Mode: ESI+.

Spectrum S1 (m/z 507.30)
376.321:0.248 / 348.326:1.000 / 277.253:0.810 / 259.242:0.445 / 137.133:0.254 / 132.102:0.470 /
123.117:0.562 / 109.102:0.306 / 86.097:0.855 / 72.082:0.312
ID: Fragments with one fitting formula: 137.133 C10H17+, 132.102 C6H14NO2+, 123.117 C9H15+, 109.102 C8H13+. Elutes at 62.7 min.

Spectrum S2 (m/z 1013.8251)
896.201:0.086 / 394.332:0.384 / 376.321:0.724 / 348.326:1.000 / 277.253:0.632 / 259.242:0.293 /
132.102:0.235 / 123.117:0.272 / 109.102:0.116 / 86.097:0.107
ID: Fragments with one fitting formula: 132.102 C6H14NO2+, 123.117 C9H15+, 109.102 C8H13+. Elutes at 63.1 min.

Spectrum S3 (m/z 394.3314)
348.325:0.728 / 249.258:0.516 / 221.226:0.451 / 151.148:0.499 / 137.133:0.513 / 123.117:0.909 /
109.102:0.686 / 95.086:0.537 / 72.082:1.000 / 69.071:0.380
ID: Fragments with one fitting formula: 151.148 C11H19+, 137.133 C10H17+, 123.117 C9H15+, 109.102 C8H13+, 95.086 C7H11+. Elutes at 62.7 min.

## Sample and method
Sample origin: Aspergillus terreus
Acquired on: Q Exactive
Project: FAC-MS A terreus
Keywords: FAC-MS
